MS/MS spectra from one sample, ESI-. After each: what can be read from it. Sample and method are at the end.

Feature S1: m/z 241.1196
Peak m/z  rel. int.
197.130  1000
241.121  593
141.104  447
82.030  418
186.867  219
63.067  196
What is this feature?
Tentatively PyroglutamylIsoleucine, CCC(C)C(NC(=O)C1CCC(=O)N1)C(=O)O or a related isomer (C11H18N2O4, [M-H]-). Eluted at 3.9 min. Energy setting: 77.
Peak assignments: 82.030 C4H4NO-; 141.104 C7H13N2O-; 197.130 C10H17N2O2-; 241.121 precursor
Chance of each structure for C11H18N2O4 [M-H]-: 30% Pyroglutamylleucine, CC(C)CC(NC(=O)C1CCC(=O)N1)C(=O)O; 20% PyroglutamylIsoleucine, CCC(C)C(NC(=O)C1CCC(=O)N1)C(=O)O; 6% 2-[(5-oxopyrrolidine-2-carbonyl)amino]hexanoic acid, CCCCC(NC(=O)C1CCC(=O)N1)C(=O)O; 4% CC=C(NC(=O)C(NC=O)C(C)CC)C(=O)O (in silico); 40% none of these

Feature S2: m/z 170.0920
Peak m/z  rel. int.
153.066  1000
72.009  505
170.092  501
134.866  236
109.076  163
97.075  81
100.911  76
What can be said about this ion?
Neutral losses: NH3 to 153.066. Formula: undetermined. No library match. Eluted at 3.9 min. Energy setting: 77.

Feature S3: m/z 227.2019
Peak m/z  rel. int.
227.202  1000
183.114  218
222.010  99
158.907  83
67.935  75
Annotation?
Composition C14H27O2-; not identified further. Eluted at 4.0 min. Energy setting: 77.

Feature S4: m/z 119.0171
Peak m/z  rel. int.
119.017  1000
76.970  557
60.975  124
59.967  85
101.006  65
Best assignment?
Best ion formula, uncertain: C4H7O2S-. Likely class: Sulfonyls. Eluted at 4.0 min. Energy setting: 77.
Peak assignments: 60.975 CHOS-; 76.970 CHO2S-; 101.006 C4H5OS-; 119.017 precursor

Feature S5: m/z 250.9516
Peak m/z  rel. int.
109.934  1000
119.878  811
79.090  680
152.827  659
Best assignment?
Likely inorganic or metal-containing ion. The spectrum may be mixed. Eluted at 4.0 min. Energy setting: 77.

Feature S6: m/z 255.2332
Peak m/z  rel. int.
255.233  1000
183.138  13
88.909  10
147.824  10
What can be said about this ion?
Composition C16H31O2-; not identified further. May be an in-source fragment. Eluted at 4.0 min. Energy setting: 77.

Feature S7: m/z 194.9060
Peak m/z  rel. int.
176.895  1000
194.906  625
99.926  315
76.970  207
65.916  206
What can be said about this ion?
Likely inorganic or metal-containing ion. Eluted at 4.0 min. Energy setting: 77.

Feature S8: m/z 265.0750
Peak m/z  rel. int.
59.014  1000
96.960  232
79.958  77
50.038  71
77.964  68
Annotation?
Composition C10H17O6S-; not identified further. A better scan would help confirm this. Eluted at 4.0 min. Energy setting: 77.
Peak assignments: 59.014 C2H3O2-; 96.960 HO4S-

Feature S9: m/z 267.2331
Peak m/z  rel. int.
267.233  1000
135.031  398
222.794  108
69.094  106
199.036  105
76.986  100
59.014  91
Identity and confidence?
Composition C17H31O2-; not identified further. A better scan would help confirm this. Eluted at 4.0 min. Energy setting: 77.

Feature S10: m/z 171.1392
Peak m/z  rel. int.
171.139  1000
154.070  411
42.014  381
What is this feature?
Composition C10H19O2-; not identified further. A better scan would help confirm this. The spectrum may be mixed. Eluted at 4.0 min. Energy setting: 77.

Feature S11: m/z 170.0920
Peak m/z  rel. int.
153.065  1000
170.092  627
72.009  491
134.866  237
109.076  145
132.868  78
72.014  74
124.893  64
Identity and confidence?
Neutral losses: NH3 to 153.065. Formula: undetermined. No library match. Eluted at 4.0 min. Energy setting: 77.

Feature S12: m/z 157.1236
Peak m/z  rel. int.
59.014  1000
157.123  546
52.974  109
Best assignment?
Likely formula C9H18O2 ([M-H]-, ion C9H17O2-). A better scan would help confirm this. The spectrum may be mixed. Eluted at 4.0 min. Energy setting: 77.
Peak assignments: 59.014 C2H3O2-; 157.123 precursor
Chance of each structure for C9H18O2 [M-H]-: 26% Heptyl acetate, CCCCCCCOC(C)=O; 74% none of these

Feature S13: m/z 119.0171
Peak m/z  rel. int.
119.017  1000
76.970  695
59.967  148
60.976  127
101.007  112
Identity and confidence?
Best ion formula, uncertain: C4H7O2S-. Likely class: Sulfonyls. Eluted at 4.0 min. Energy setting: 77.
Peak assignments: 60.976 CHOS-; 76.970 CHO2S-; 101.007 C4H5OS-; 119.017 precursor

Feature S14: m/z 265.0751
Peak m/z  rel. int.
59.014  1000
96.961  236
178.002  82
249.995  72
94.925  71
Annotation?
Best ion formula, uncertain: C10H17O6S-. Eluted at 4.0 min. Energy setting: 77.
Peak assignments: 59.014 C2H3O2-; 96.961 HO4S-

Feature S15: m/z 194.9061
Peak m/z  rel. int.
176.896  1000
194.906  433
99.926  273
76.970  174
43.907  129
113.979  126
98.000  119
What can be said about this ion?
Likely inorganic or metal-containing ion. Eluted at 4.0 min. Energy setting: 77.

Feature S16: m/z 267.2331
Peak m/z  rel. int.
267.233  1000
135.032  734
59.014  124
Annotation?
Best ion formula, uncertain: C17H31O2-. A better scan would help confirm this. Eluted at 4.1 min. Energy setting: 77.

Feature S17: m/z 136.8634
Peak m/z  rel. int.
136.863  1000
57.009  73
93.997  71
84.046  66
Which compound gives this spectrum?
Likely inorganic or metal-containing ion. A better scan would help confirm this. The spectrum may be mixed. Eluted at 4.1 min. Energy setting: 77.

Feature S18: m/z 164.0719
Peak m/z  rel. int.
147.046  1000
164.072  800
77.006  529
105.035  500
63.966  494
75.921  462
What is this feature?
Likely formula C9H11NO2 ([M-H]-, ion C9H10NO2-). Eluted at 4.1 min. Energy setting: 77.
Peak assignments: 105.035 C7H5O-; 147.046 C9H7O2-; 164.072 precursor
Chance of each structure for C9H11NO2 [M-H]-: 14% 4-[(Z)-1-aminoprop-1-enyl]benzene-1,3-diol, CC=C(N)c1ccc(O)cc1O; 6% 4-[(1R)-1-aminoprop-2-enyl]benzene-1,2-diol, C=CC(N)c1ccc(O)c(O)c1; 5% 2-amino-2,3-dihydro-1H-indene-4,6-diol, NC1Cc2cc(O)cc(O)c2C1; 75% none of these

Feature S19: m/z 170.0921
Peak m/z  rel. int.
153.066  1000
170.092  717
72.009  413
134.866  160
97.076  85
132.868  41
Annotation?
Neutral losses: NH3 to 153.066. Formula: undetermined. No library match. Eluted at 4.1 min. Energy setting: 77.

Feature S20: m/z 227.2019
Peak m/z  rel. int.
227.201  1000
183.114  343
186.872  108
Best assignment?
Composition C14H27O2-; not identified further. A better scan would help confirm this. Eluted at 4.1 min. Energy setting: 77.

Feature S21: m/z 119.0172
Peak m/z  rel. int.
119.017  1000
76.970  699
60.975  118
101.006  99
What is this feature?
Best ion formula, uncertain: C4H7O2S-. Likely class: Sulfonyls. Eluted at 4.1 min. Energy setting: 77.
Peak assignments: 60.975 CHOS-; 76.970 CHO2S-; 101.006 C4H5OS-; 119.017 precursor

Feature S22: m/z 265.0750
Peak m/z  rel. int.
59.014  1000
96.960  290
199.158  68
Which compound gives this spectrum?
Likely formula C10H18O6S ([M-H]-, ion C10H17O6S-). Eluted at 4.1 min. Energy setting: 77.
Peak assignments: 59.014 C2H3O2-; 96.960 HO4S-

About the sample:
MS platform: Thermo Orbitrap Exploris 240
Run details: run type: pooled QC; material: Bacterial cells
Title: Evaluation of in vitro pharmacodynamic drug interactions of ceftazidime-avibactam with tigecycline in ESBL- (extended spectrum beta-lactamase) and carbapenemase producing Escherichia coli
